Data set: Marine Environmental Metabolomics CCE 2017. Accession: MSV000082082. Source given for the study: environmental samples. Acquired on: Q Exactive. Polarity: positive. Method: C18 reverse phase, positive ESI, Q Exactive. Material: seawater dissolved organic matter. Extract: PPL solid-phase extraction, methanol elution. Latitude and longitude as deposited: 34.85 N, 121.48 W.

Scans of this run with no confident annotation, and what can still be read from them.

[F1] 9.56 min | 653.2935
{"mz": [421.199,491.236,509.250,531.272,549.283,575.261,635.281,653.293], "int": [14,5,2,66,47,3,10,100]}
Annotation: No formula scored well. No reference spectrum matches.

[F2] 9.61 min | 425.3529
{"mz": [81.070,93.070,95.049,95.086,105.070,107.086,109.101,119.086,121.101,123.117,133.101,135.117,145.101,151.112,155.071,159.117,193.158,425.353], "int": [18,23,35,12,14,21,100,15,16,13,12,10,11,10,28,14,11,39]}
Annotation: Small ions: 155.071 C8H11O3+, 151.112 C10H15O+, 135.117 C10H15+, 123.117 C9H15+, 121.101 C9H13+, 119.086 C9H11+, 109.101 C8H13+, 107.086 C8H11+, 105.070 C8H9+, 95.086 C7H11+, 95.049 C6H7O+, 93.070 C7H9+, 81.070 C6H9+. No formula scored well. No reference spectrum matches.

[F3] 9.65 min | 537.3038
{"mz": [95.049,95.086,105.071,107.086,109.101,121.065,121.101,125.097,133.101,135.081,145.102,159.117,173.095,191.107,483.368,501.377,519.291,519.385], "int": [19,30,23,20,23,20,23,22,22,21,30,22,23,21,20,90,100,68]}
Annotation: Small ions: 135.081 C9H11O+, 121.101 C9H13+, 121.065 C8H9O+, 109.101 C8H13+, 107.086 C8H11+, 105.071 C8H9+, 95.086 C7H11+, 95.049 C6H7O+. No formula scored well. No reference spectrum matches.

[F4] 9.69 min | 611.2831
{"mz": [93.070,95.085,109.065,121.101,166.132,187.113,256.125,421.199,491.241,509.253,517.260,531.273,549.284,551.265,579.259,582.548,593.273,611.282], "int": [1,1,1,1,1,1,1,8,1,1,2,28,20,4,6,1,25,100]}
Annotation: No formula scored well. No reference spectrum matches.

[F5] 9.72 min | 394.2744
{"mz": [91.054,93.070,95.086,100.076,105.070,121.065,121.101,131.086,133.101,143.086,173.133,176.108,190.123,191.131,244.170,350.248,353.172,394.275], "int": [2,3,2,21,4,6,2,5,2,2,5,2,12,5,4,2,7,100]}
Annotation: Small ions: 173.133 C13H17+, 143.086 C11H11+, 131.086 C10H11+, 121.101 C9H13+, 121.065 C8H9O+, 105.070 C8H9+, 100.076 C5H10NO+, 95.086 C7H11+, 93.070 C7H9+, 91.054 C7H7+. No formula scored well. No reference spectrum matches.

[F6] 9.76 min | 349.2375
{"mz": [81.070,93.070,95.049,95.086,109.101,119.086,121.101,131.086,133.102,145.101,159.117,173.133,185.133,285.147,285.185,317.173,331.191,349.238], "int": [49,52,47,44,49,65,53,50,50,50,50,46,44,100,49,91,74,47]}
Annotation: Small ions: 173.133 C13H17+, 131.086 C10H11+, 121.101 C9H13+, 119.086 C9H11+, 109.101 C8H13+, 95.086 C7H11+, 95.049 C6H7O+, 93.070 C7H9+, 81.070 C6H9+. No formula scored well. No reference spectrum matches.

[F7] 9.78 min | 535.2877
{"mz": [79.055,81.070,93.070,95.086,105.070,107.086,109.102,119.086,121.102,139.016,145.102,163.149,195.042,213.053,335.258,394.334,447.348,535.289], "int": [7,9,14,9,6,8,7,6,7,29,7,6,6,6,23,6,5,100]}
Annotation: Small ions: 121.102 C9H13+, 119.086 C9H11+, 109.102 C8H13+, 107.086 C8H11+, 105.070 C8H9+, 95.086 C7H11+, 93.070 C7H9+, 81.070 C6H9+, 79.055 C6H7+. No formula scored well. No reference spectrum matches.

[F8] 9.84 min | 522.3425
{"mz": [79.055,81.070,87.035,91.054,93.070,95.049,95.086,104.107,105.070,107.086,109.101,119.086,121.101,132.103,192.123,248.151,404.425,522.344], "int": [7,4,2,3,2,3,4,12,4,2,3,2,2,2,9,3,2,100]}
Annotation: Small ions: 121.101 C9H13+, 119.086 C9H11+, 109.101 C8H13+, 107.086 C8H11+, 105.070 C8H9+, 104.107 C5H14NO+, 95.086 C7H11+, 95.049 C6H7O+, 93.070 C7H9+, 91.054 C7H7+, 81.070 C6H9+, 79.055 C6H7+. Possible markers: 104.107 (choline), 91.054 (benzyl or tropylium). No formula scored well. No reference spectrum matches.

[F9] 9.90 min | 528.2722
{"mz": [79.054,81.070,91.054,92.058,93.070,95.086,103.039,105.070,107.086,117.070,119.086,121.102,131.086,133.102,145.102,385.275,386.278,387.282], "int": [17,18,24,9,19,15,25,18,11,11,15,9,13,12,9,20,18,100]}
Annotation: Small ions: 131.086 C10H11+, 121.102 C9H13+, 119.086 C9H11+, 117.070 C9H9+, 107.086 C8H11+, 105.070 C8H9+, 103.039 C4H7O3+, 95.086 C7H11+, 93.070 C7H9+, 91.054 C7H7+, 81.070 C6H9+, 79.054 C6H7+. Possible markers: 91.054 (benzyl or tropylium). No formula scored well. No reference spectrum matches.

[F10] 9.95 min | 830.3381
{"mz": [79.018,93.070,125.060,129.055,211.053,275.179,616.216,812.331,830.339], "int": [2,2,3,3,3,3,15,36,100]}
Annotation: Small ions: 129.055 C6H9O3+, 125.060 C7H9O2+, 93.070 C7H9+, 79.018 C5H3O+. No formula scored well. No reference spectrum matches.

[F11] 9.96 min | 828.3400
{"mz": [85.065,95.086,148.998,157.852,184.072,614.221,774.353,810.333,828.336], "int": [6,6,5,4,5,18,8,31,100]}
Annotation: Small ions: 95.086 C7H11+, 85.065 C5H9O+. No formula scored well. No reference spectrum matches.

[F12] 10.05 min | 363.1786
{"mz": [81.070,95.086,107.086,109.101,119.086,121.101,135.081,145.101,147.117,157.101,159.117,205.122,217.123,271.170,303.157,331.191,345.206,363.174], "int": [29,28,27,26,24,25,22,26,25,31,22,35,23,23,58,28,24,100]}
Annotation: Small ions: 147.117 C11H15+, 135.081 C9H11O+, 121.101 C9H13+, 119.086 C9H11+, 109.101 C8H13+, 107.086 C8H11+, 95.086 C7H11+, 81.070 C6H9+. No formula scored well. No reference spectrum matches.

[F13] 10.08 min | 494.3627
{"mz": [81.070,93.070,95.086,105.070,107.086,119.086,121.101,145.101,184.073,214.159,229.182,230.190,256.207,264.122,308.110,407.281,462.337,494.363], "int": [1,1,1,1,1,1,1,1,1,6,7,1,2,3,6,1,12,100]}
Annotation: Small ions: 119.086 C9H11+, 107.086 C8H11+, 105.070 C8H9+, 95.086 C7H11+, 81.070 C6H9+. No formula scored well. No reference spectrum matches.

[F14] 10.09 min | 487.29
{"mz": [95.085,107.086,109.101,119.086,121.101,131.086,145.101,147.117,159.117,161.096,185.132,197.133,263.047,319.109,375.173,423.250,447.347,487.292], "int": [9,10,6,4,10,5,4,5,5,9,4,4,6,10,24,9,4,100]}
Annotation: Small ions: 147.117 C11H15+, 131.086 C10H11+, 121.101 C9H13+, 119.086 C9H11+, 109.101 C8H13+, 107.086 C8H11+, 95.085 C7H11+. No formula scored well. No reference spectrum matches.

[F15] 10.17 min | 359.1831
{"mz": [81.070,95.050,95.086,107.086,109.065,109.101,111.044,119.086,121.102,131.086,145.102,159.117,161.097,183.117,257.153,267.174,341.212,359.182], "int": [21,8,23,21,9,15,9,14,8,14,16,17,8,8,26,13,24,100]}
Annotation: Small ions: 131.086 C10H11+, 121.102 C9H13+, 119.086 C9H11+, 111.044 C6H7O2+, 109.101 C8H13+, 109.065 C7H9O+, 107.086 C8H11+, 95.086 C7H11+, 95.050 C6H7O+, 81.070 C6H9+. No formula scored well. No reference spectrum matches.
